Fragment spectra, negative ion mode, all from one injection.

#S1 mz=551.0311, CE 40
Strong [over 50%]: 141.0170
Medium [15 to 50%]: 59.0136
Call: Reads as salt cluster ion (C14H21O14Na6-). (p = 0.94). Eluted at 611 s.

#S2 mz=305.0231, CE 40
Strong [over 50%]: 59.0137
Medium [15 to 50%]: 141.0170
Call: Reads as salt cluster ion (C8H12O8Na3-). A better scan would help confirm this. (p = 0.95). Eluted at 614 s.

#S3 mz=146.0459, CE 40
Strong [over 50%]: 102.0567 [C4H8NO2- (CO2 lost)]
Medium [15 to 50%]: 128.0354 [C5H6NO3- (H2O lost)],146.0459 [C5H8NO4- (precursor)]
Call: Tentatively glutamic acid, NC(CCC(=O)O)C(=O)O (C5H9NO4, [M-H]-). (p = 0.68). Eluted at 625 s.
Possible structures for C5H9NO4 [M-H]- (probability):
glutamic acid, NC(CCC(=O)O)C(=O)O: 0.68
none of these: 0.32

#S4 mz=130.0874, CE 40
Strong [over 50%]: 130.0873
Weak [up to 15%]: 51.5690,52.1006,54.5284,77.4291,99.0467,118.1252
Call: Ion formula C6H12NO2-; adduct and structure open. A better scan would help confirm this. Eluted at 632 s.

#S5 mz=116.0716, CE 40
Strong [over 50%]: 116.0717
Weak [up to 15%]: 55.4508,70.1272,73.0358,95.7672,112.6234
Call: Ion formula C5H10NO2-; adduct and structure open. A better scan would help confirm this. Eluted at 637 s.

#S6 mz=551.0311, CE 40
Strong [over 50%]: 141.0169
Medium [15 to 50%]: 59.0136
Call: Reads as salt cluster ion (C14H21O14Na6-). (p = 0.94). Eluted at 637 s.

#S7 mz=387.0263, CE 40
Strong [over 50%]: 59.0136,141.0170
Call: Reads as salt cluster ion (C10H15O10Na4-). (p = 0.95). Eluted at 640 s.

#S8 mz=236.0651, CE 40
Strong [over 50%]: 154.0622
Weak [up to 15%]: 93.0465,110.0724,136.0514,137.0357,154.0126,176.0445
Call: Formula candidates: C8H9F3N3O2- (100% of fragment height). Low-mass fragments fit 154.0622 C6H8N3O2-. Eluted at 640 s.

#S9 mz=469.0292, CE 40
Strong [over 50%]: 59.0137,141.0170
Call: Reads as salt cluster ion (C12H18O12Na5-). (p = 0.92). Eluted at 641 s.

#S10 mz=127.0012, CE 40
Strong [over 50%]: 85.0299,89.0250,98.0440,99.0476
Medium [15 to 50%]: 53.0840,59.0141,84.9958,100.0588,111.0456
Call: Low-mass fragments fit 59.0141 C2H3O2-. Eluted at 643 s.

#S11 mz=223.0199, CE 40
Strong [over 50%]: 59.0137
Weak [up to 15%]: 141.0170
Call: Reads as salt cluster ion (C6H9O6Na2-). (p = 0.97). Eluted at 645 s.

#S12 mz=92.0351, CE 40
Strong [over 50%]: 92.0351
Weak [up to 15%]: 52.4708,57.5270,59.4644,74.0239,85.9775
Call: Ion formula probably C2H6NO3-. A better scan would help confirm this. Eluted at 656 s.

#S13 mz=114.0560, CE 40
Strong [over 50%]: 114.0560 [C5H8NO2- (precursor)]
Weak [up to 15%]: 51.9418,68.0505 [C4H6N- (CH2O2 lost)]
Call: Ion formula probably C5H8NO2-. A better scan would help confirm this. (p = 0.90). Eluted at 658 s.

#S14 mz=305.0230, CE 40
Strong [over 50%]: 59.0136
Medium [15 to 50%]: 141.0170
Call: Reads as salt cluster ion (C8H12O8Na3-). (p = 0.97). Eluted at 659 s.

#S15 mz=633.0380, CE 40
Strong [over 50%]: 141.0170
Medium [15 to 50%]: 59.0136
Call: Reads as salt cluster ion (C16H24O16Na7-). (p = 0.83). Eluted at 661 s.

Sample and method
Organism: Mus musculus
Acquired on: Thermo Q Exactive Orbitrap
Sample metadata: material: embryonic stem cell derived eye organoids; extract: 80% methanol; treatment: none (no isotopic labeling); genotype: wild type; strain: Rx-GFP knock-in EB5 embryonic stem cell line; chromatography: HILIC; XBridge BEH Amide (100 x 3.0mm, 3.5um)
Data set: Natural abundance of isotopic metabolite detection in mouse eye orgnaoids.
